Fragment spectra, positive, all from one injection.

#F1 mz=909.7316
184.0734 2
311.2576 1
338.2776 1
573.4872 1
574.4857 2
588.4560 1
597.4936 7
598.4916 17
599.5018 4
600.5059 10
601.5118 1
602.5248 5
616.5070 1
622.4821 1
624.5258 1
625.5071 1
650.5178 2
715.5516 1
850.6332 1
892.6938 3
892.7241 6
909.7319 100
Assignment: Tentative composition C61H97O5+. tR 569 s.

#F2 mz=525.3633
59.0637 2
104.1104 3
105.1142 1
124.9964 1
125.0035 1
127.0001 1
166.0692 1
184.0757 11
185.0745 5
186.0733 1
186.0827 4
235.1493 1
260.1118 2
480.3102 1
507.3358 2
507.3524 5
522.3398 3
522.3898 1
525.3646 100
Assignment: Neutral losses: H2O to 507.3524. Small ions: 105.1142 C3H13N4+. tR 117 s.

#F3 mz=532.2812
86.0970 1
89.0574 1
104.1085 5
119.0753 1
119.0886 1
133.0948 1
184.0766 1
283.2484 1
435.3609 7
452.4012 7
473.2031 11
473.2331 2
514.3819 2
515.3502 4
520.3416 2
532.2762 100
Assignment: Small ions: 104.1085 C5H14NO+, 86.0970 C5H12N+. tR 79 s.

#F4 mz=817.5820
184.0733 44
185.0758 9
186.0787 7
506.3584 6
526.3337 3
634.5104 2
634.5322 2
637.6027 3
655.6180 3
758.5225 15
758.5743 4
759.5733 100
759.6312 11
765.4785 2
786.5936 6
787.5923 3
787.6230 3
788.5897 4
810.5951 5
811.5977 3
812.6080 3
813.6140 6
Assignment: A weak lead: PE O-40:7, C45H78NO7P, [M+CH3CN+H]+. This ion alone may not settle the call. tR 432 s.
Annotated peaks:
759.5733 = C46H80O6P+ (CH2N2O lost)
758.5225 = C45H75O7P+•
184.0733 = C5H15NO4P+

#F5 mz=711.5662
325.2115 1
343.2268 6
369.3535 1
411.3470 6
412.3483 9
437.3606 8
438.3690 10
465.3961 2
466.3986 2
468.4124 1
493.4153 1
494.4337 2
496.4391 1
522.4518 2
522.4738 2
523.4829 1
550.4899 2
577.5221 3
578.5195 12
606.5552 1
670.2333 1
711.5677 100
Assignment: Ion formula C47H76NaO3+; adduct and structure open. This ion alone may not settle the call. tR 556 s.

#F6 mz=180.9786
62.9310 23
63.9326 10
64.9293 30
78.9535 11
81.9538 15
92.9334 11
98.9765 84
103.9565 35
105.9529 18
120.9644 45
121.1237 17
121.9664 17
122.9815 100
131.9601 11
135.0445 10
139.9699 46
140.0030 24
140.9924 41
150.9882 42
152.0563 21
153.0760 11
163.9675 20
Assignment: Likely inorganic or metal-containing ion. tR 816 s.

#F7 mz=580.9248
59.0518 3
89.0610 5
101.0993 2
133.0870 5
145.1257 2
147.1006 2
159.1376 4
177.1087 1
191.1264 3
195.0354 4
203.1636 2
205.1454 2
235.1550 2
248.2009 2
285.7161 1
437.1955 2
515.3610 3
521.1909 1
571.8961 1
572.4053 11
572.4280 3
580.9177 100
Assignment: Small ions: 133.0870 C6H13O3+, 89.0610 C4H9O2+. tR 51 s.

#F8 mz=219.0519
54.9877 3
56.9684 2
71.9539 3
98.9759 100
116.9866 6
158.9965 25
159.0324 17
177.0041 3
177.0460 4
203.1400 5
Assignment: Likely metal adduct ion. tR 1089 s.

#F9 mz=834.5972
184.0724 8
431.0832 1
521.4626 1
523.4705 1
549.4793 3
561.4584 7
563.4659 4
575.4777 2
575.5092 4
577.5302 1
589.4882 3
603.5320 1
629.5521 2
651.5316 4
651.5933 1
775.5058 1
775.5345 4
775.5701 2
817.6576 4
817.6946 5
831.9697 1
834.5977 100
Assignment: A weak lead: PC 40:6, C48H84NO8P, [M+H]+. tR 553 s.
Annotated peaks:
834.5977 = C48H85NO8P+ (precursor)
775.5701 = C46H80O7P+ (C2H5NO lost)
775.5345 = C45H76O8P+ (C3H9N lost)
651.5933 = C41H79O5+
629.5521 = C41H73O4+
577.5302 = C34H74O4P+
563.4659 = C35H63O5+
523.4705 = C33H63O4+
521.4626 = C36H59NO+•
184.0724 = C9H12O4+•

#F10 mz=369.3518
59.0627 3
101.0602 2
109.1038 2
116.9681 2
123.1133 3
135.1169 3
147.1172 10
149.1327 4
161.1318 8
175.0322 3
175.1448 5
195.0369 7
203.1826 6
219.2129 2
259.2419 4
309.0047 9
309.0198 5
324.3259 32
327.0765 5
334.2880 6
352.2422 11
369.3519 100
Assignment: Tentative composition C27H45+. The call may need more than this one scan. tR 883 s.

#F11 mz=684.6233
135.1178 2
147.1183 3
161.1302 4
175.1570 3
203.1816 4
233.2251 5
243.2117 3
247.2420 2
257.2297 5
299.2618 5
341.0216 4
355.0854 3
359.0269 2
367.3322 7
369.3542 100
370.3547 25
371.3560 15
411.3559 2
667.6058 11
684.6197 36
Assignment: Likely the lipid CE 18:1;O (C45H78O3, [M+NH4]+). tR 593 s.
Annotated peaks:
667.6058 = C45H79O3+ (NH3 lost)
369.3542 = C27H45+

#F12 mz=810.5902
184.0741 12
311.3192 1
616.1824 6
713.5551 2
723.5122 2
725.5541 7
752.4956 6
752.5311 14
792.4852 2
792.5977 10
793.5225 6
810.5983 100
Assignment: Tentative composition C46H83NO8P+. The selected precursor is its M+2 isotope peak. tR 322 s.

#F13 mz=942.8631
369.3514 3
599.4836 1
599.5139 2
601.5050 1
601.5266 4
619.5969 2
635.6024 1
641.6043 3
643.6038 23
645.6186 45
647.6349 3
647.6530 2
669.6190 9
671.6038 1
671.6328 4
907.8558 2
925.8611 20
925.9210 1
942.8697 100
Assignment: A weak lead: Cer 64:9;O2, C64H111NO3, [M+H]+. tR 681 s.
Annotated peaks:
942.8697 = C64H112NO3+ (precursor)
925.8611 = C64H111NO2+•
671.6328 = C45H83O3+
669.6190 = C45H81O3+
647.6530 = C47H83+
647.6349 = C43H83O3+
645.6186 = C43H81O3+
643.6038 = C43H79O3+
641.6043 = C47H77+
369.3514 = C27H45+

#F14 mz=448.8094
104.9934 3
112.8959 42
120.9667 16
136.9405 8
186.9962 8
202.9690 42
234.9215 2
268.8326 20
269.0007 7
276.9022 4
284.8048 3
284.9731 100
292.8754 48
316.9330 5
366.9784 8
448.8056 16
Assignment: Likely inorganic or metal-containing ion. tR 24 s.

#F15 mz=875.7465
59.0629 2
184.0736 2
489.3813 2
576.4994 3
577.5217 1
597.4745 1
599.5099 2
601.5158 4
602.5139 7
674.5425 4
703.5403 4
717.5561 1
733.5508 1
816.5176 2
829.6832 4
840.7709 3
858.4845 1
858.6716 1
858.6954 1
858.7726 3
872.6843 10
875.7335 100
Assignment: Tentative composition C58H99O5+. tR 584 s.

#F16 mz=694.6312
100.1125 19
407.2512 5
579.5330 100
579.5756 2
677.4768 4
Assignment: Tentative composition C43H84NO5+. tR 484 s.
Annotated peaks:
579.5330 = C37H71O4+
100.1125 = C6H14N+

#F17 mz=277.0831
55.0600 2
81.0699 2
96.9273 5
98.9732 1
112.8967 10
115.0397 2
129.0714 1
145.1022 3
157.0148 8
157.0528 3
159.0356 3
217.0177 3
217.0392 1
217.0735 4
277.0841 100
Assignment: Small ions: 129.0714 C10H9+, 115.0397 C5H7O3+, 81.0699 C6H9+. tR 32 s.

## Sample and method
Run type: pooled QC
Method: positive mode
Title: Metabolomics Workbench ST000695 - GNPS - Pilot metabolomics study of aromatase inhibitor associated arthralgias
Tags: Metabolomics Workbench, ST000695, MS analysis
